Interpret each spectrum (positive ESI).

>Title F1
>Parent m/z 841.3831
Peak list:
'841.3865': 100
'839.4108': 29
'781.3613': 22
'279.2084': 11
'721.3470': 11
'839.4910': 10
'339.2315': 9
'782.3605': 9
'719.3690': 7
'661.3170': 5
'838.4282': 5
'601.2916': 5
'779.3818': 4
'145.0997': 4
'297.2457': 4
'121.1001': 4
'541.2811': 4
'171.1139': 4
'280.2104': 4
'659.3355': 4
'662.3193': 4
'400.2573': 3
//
Tentative composition C41H54N8NaO10+. A better scan would help confirm this. Estimated probability 0.76. Eluted at 362 s.
Peaks: 841.3865 = C41H54N8NaO10+ (precursor); 782.3605 = C40H51N6NaO9+•; 781.3613 = C39H50N8NaO8+ (C2H4O2 lost); 779.3818 = C40H52N8NaO7+ (CH2O3 lost); 339.2315 = C23H31O2+; 297.2457 = C21H31N+•; 121.1001 = C9H13+

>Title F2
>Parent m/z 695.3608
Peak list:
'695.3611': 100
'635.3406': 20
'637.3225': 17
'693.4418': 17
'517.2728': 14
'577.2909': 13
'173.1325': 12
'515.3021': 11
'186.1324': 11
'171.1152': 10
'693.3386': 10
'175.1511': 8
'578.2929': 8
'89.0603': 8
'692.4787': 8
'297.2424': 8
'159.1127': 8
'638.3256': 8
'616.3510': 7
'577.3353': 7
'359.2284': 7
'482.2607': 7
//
Tentative composition C36H55O13+. A better scan would help confirm this. Eluted at 364 s.

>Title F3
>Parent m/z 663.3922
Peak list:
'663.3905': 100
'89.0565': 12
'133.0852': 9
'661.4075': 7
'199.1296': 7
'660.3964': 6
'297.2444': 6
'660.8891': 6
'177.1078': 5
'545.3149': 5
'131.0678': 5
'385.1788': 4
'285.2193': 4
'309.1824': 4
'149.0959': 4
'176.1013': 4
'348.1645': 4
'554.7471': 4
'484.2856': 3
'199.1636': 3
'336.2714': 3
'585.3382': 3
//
Tentative composition C33H59O13+. A better scan would help confirm this. Eluted at 366 s.

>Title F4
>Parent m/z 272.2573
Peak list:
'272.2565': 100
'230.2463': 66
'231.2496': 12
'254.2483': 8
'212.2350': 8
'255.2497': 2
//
Tentative composition C16H34NO2+. A better scan would help confirm this. Estimated probability 0.89. Eluted at 366 s.
Peaks: 272.2565 = C16H34NO2+ (precursor); 254.2483 = C16H32NO+ (H2O lost); 230.2463 = C14H32NO+ (C2H2O lost)

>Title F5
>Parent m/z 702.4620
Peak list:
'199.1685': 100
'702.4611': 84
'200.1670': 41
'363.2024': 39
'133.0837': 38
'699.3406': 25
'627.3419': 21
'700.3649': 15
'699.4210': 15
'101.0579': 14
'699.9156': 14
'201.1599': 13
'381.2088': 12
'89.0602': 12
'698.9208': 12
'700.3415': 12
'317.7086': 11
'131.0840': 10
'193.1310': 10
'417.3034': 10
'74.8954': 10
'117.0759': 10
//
Tentative composition C33H68NO14+. Eluted at 365 s.

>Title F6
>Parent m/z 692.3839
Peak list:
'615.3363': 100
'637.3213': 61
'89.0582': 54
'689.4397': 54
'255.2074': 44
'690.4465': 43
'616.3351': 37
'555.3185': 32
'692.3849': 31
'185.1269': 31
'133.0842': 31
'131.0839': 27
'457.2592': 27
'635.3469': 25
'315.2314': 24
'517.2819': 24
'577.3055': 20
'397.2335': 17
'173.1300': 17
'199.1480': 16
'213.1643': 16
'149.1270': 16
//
Tentative composition C33H58NO14+. A better scan would help confirm this. Eluted at 367 s.

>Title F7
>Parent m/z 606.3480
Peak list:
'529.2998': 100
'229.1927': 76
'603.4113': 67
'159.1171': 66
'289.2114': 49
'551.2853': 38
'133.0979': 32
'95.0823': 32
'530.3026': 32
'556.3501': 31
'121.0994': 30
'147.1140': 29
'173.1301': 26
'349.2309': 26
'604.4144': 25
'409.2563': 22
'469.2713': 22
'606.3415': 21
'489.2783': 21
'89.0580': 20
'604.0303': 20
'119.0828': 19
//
Tentative composition C29H52NO12+. A better scan would help confirm this. Some main peaks are unassigned, so the spectrum may be mixed. Eluted at 362 s.

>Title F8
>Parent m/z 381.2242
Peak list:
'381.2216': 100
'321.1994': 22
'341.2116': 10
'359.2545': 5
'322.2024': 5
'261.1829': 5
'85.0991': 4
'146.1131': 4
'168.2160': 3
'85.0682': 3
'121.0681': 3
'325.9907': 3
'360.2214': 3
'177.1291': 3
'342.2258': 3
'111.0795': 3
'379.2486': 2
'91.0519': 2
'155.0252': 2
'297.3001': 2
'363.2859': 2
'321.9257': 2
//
Tentative composition C19H34NaO6+. A better scan would help confirm this. Eluted at 369 s.

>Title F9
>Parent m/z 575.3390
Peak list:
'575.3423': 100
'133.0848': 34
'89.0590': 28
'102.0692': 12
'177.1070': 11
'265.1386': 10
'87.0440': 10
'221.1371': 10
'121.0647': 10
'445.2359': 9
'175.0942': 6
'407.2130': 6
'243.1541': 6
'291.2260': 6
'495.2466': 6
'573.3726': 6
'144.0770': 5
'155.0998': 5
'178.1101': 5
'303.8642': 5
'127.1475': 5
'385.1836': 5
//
Tentative composition C29H51O11+. A better scan would help confirm this. Eluted at 369 s.

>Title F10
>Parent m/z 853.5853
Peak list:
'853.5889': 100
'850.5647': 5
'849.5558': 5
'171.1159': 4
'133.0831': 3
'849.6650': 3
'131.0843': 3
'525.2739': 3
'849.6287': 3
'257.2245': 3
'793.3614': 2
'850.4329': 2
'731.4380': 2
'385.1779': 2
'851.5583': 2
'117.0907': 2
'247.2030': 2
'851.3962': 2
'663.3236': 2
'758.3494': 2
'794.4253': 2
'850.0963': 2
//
Tentative composition C42H86NaO15+. This ion alone may not settle the call. Eluted at 368 s.

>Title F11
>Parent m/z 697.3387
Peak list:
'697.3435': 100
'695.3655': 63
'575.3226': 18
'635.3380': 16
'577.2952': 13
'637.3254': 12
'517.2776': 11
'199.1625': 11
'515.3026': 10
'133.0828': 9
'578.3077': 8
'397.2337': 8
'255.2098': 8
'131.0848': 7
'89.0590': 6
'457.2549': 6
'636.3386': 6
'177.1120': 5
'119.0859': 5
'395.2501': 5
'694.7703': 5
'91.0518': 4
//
Tentative composition C33H54NaO14+. A better scan would help confirm this. Estimated probability 0.80. Eluted at 365 s.
Peaks: 697.3435 = C33H54NaO14+ (precursor); 635.3380 = C32H52NaO11+ (CH2O3 lost); 577.2952 = C29H46NaO10+; 517.2776 = C27H42NaO8+; 457.2549 = C25H38NaO6+; 397.2337 = C23H34NaO4+; 255.2098 = C19H27+; 131.0848 = C10H11+; 119.0859 = C9H11+; 89.0590 = C4H9O2+

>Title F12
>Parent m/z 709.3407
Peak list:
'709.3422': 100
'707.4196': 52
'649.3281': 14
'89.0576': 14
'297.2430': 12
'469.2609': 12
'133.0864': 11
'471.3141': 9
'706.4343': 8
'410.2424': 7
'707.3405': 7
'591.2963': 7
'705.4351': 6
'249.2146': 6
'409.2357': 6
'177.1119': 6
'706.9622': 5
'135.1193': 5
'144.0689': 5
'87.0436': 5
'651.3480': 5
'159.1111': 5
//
Tentative composition C34H54NaO14+. A better scan would help confirm this. Eluted at 364 s.

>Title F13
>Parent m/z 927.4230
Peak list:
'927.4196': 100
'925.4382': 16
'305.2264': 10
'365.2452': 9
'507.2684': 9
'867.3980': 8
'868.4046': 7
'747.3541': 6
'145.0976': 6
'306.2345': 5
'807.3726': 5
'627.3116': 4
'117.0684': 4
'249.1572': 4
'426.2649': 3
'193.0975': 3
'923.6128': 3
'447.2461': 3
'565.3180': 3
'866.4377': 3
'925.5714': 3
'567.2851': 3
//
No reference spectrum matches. No formula scored well. Precursor loses C2H4O2 to 867.3980, C6H12O6 to 747.3541. Eluted at 369 s.

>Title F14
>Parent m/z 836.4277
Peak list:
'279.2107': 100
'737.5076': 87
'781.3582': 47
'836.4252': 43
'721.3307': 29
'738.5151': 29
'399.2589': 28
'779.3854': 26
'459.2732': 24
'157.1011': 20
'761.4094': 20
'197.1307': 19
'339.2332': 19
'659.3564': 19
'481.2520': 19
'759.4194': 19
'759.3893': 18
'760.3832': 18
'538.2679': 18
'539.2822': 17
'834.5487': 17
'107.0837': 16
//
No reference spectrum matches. No formula scored well. By mass alone: 157.1011 C12H13+. Eluted at 364 s.

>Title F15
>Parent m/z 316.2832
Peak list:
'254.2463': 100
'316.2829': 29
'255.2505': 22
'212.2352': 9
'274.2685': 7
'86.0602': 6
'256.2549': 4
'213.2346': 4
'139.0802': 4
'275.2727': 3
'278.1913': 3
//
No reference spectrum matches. Ranked ion formulas (unconfirmed): C18H38NO3+ (score 0.22, explains 33%). By mass alone: 86.0602 C4H8NO+. Eluted at 366 s.

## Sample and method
Organism: Homo sapiens
Mass spectrometer: maXis
Study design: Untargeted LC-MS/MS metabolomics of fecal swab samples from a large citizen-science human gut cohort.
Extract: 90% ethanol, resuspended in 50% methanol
Material: feces
Clinical group: healthy
Dataset: AmericanGut3K dataset
Accession: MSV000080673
